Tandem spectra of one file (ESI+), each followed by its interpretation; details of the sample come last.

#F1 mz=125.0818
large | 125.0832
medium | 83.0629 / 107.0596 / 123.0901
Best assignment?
Tentative composition C5H9N4+. A better scan would help confirm this. Eluted at 10.0 min.

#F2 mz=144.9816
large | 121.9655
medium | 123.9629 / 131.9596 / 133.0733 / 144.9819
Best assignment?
Likely inorganic or metal-containing ion. Eluted at 10.0 min.

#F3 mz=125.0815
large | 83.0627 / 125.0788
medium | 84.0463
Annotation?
Tentative composition C5H9N4+. A better scan would help confirm this. Eluted at 10.0 min.
